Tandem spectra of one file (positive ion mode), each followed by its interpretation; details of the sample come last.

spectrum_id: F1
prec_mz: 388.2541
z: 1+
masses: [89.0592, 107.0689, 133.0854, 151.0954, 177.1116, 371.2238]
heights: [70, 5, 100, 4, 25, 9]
assignment: ["C4H9O2+ (piece *CCOCCO)", "C4H11O3+ (piece *OCCOCCO)", "C6H13O3+ (piece *CCOCCOCCO)", null, "C8H17O4+ (piece *CCOCCOCCOCCO)", null]
Interpretation: Likely Octaethylene glycol, OCCOCCOCCOCCOCCOCCOCCOCCO (C16H34O9, [M+NH4]+). Class: Organooxygen compounds. (p = 0.89). Observed at 3.2 min.
Structure candidates for C16H34O9 [M+NH4]+, most likely first: Octaethylene glycol, OCCOCCOCCOCCOCCOCCOCCOCCO: 89%; not listed: 11%

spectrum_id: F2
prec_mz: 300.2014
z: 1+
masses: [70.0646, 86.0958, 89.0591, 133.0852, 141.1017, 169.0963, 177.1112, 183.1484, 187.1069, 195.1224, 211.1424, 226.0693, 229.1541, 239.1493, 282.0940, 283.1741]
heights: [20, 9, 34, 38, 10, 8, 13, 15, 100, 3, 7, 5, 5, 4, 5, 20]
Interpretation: Ion formula C12H30NO7+; adduct and structure open. Observed at 2.6 min.

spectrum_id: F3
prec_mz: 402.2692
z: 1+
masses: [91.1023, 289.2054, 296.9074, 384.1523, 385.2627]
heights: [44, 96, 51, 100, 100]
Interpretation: Tentative composition C17H40NO9+. A better scan would help confirm this. Observed at 2.7 min.

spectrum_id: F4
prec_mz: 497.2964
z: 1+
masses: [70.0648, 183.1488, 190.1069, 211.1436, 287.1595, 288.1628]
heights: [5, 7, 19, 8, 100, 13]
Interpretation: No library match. Tentative formulas, best first: C24H41N4O7+ (81% of fragment height). Observed at 2.8 min.

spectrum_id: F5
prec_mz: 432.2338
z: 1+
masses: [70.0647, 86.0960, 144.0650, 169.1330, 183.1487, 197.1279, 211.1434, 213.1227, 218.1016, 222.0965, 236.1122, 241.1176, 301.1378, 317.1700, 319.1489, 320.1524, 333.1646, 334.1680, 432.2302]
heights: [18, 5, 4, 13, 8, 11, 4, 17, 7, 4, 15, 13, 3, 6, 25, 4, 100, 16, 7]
assignment: ["C4H8N+", "C5H12N+", "C6H10NO3+", "C9H17N2O+", "C10H19N2O+", "C10H17N2O2+", null, "C10H17N2O3+", "C9H16NO5+", "C8H16NO6+", "C9H18NO6+", "C11H17N2O4+", null, "C14H25N2O6+", "C13H23N2O7+", null, "C14H25N2O7+ (C5H9NO lost)", null, "precursor"]
Interpretation: Ion C19H34N3O8+, likely [M+H]+ of C19H33N3O8; structure open. (p = 0.76). Observed at 2.5 min.

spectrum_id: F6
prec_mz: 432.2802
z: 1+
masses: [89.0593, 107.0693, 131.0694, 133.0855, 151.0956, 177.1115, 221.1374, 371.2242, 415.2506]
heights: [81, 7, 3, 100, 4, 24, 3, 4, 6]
assignment: ["C4H9O2+ (piece *CCOCCO)", "C4H11O3+ (piece *OCCOCCO)", null, "C6H13O3+ (piece *CCOCCOCCO)", "C6H15O4+ (piece *OCCOCCOCCO)", "C8H17O4+ (piece *CCOCCOCCOCCO)", null, null, null]
Interpretation: Likely Nonaethylene glycol, OCCOCCOCCOCCOCCOCCOCCOCCOCCO (C18H38O10, [M+NH4]+). Class: Organooxygen compounds. (p = 0.86). Observed at 3.5 min.
Structure candidates for C18H38O10 [M+NH4]+, most likely first: Nonaethylene glycol, OCCOCCOCCOCCOCCOCCOCCOCCOCCO: 86%; not listed: 14%

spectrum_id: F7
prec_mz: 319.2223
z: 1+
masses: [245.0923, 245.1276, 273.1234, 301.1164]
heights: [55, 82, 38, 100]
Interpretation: Ion formula C15H31N2O5+; adduct and structure open. A better scan would help confirm this. Observed at 2.8 min.

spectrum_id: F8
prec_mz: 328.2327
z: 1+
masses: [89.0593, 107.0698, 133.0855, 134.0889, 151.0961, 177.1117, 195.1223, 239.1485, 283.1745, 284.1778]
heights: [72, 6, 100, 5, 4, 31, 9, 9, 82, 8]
assignment: ["C4H9O2+", "C4H11O3+", "C6H13O3+", null, "C6H15O4+", "C8H17O4+", "C8H19O5+", "C10H23O6+ (C4H11NO lost)", "C12H27O7+ (C2H7N lost)", null]
Interpretation: Ion C14H34NO7+, likely [M+NH4]+ of C14H30O7; structure open. Class: Organooxygen compounds. (p = 0.90). Observed at 2.6 min.
Structure candidates for C14H30O7 [M+NH4]+, most likely first: CCOCCOCCOCCOCCOCCOCCO: 61%; not listed: 39%

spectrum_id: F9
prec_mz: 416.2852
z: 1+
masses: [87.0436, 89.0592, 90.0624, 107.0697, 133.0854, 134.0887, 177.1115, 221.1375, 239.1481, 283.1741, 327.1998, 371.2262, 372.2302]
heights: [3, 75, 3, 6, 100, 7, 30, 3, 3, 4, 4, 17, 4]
assignment: [null, "C4H9O2+", null, "C4H11O3+", "C6H13O3+", null, "C8H17O4+", null, null, "C12H27O7+", "C14H31O8+ (C4H11NO lost)", "C16H35O9+ (C2H7N lost)", null]
Interpretation: Ion C18H42NO9+, likely [M+NH4]+ of C18H38O9; structure open. Class: Organooxygen compounds. (p = 0.84). Observed at 3.2 min.
Structure candidates for C18H38O9 [M+NH4]+, most likely first: 3,6,9,12,15,18,21,24-octaoxahexacosan-1-ol, CCOCCOCCOCCOCCOCCOCCOCCOCCO: 41%; not listed: 59%

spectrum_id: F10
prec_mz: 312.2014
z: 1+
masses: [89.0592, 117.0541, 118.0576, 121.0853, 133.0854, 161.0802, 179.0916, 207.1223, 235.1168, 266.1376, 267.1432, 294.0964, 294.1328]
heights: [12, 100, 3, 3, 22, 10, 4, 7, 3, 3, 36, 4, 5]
assignment: ["C4H9O2+", "C5H9O3+", null, null, "C6H13O3+", "C7H13O4+", null, "C9H19O5+", null, null, "C11H23O7+ (C2H7N lost)", null, null]
Interpretation: Ion C13H30NO7+, likely [M+NH4]+ of C13H26O7; structure open. (p = 0.74). Observed at 3.0 min.

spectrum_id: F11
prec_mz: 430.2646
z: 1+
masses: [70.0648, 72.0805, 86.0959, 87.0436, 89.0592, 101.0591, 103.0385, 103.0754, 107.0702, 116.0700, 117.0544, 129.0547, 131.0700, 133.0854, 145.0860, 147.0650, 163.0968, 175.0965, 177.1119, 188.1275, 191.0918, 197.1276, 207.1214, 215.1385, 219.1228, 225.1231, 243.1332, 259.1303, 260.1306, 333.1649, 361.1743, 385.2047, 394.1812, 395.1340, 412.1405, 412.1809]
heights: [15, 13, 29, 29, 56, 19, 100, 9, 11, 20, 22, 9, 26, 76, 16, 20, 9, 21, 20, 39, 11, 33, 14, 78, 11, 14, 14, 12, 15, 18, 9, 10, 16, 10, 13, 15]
assignment: [null, null, null, "C4H7O2+", "C4H9O2+", "C5H9O2+", "C4H7O3+", "C5H11O2+", "C4H11O3+", null, "C5H9O3+", "C6H9O3+", "C6H11O3+", "C6H13O3+", "C7H13O3+", "C6H11O4+", "C7H15O4+", "C8H15O4+", "C8H17O4+", "C9H18NO3+", null, null, "C9H19O5+", null, null, null, null, null, null, null, null, "C16H33O10+ (C2H7N lost)", null, null, null, null]
Interpretation: Ion formula C18H40NO10+; adduct and structure open. Class: Carboxylic acids and derivatives. A better scan would help confirm this. (p = 0.98). Observed at 3.3 min.

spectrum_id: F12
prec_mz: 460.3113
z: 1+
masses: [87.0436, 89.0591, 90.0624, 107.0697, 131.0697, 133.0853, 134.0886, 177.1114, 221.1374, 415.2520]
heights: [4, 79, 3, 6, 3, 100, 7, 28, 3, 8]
assignment: ["C4H7O2+", "C4H9O2+", null, "C4H11O3+", null, "C6H13O3+", null, "C8H17O4+", null, "C18H39O10+ (C2H7N lost)"]
Interpretation: Tentatively PEG-10EO, CCOCCOCCOCCOCCOCCOCCOCCOCCOCCO (C20H42O10, [M+NH4]+). (p = 0.55). Observed at 3.5 min.
Structure candidates for C20H42O10 [M+NH4]+, most likely first: PEG-10EO, CCOCCOCCOCCOCCOCCOCCOCCOCCOCCO: 55%; not listed: 45%

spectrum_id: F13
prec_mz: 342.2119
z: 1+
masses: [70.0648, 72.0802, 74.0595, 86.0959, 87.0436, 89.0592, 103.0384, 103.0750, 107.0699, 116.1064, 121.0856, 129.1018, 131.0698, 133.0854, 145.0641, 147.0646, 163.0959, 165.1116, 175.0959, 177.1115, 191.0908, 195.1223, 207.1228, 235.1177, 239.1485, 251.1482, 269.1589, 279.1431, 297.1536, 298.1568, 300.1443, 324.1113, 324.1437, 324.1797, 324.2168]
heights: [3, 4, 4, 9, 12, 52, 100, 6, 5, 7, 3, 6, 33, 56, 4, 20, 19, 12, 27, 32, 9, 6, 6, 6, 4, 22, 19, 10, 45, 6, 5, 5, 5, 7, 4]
assignment: [null, null, null, null, "C4H7O2+", "C4H9O2+", "C4H7O3+", "C5H11O2+", "C4H11O3+", null, null, null, "C6H11O3+", "C6H13O3+", null, "C6H11O4+", "C7H15O4+", "C7H17O4+", "C8H15O4+", "C8H17O4+", null, "C8H19O5+", "C9H19O5+", null, "C10H23O6+", "C11H23O6+ (C3H9NO2 lost)", "C11H25O7+ (C3H7NO lost)", "C12H23O7+ (C2H9NO lost)", "C12H25O8+ (C2H7N lost)", null, null, null, null, null, null]
Interpretation: [M+NH4]+ of C14H28O8; a weak lead is CCOC(=O)COCCOCCOCCOCCOCCO or something close to it. (p = 0.51). Observed at 2.7 min.
Structure candidates for C14H28O8 [M+NH4]+, most likely first: CCOC(=O)COCCOCCOCCOCCOCCO: 42%; not listed: 58%

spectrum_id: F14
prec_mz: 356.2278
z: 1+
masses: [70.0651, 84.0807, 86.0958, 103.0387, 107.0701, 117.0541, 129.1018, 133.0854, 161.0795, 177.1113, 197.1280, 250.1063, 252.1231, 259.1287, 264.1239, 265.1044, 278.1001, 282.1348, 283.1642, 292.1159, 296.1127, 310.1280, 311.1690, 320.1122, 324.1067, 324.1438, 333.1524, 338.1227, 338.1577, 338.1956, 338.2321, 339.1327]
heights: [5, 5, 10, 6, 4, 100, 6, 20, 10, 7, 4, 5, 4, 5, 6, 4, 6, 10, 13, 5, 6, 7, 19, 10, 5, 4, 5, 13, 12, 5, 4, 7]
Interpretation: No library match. Tentative formulas, best first: C15H34NO8+ (44% of fragment height). Losses from the precursor: C2H7N to 311.1690. By mass alone: 133.0854 C6H13O3+, 129.1018 C6H13N2O+, 117.0541 C5H9O3+, 103.0387 C4H7O3+, 86.0958 C5H12N+, 70.0651 C4H8N+. Possible markers: 133.0854 (polyethylene glycol unit). Observed at 3.4 min.

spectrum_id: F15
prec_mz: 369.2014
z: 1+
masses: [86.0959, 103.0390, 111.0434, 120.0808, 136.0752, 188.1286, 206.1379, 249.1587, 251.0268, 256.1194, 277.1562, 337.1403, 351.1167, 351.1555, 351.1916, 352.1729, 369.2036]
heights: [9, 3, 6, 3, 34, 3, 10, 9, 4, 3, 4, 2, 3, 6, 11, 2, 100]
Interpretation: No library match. Formula: undetermined. By mass alone: 136.0752 C8H10NO+, 120.0808 C8H10N+, 111.0434 C6H7O2+, 103.0390 C4H7O3+, 86.0959 C5H12N+. Possible markers: 136.0752 (tyrosine immonium), 86.0959 (leucine or isoleucine immonium). Observed at 2.8 min.

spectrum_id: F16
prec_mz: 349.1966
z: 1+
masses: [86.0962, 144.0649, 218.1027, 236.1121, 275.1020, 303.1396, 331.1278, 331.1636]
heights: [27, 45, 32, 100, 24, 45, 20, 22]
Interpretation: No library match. Formula: undetermined. By mass alone: 144.0649 C6H10NO3+, 86.0962 C5H12N+. Possible markers: 86.0962 (leucine or isoleucine immonium). Observed at 2.5 min.

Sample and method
Source given for the study: environmental samples
MS platform: LTQ Orbitrap Elite
Preparation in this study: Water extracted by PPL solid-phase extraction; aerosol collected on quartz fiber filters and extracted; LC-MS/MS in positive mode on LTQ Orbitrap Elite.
Sample metadata: site: Imperial Beach; method: LC-MS/MS positive mode, LTQ Orbitrap Elite; latitude and longitude as deposited: 32.58 N, 117.13 W; material: seawater or river water; setting: surf zone; extract: PPL solid-phase extraction
Study: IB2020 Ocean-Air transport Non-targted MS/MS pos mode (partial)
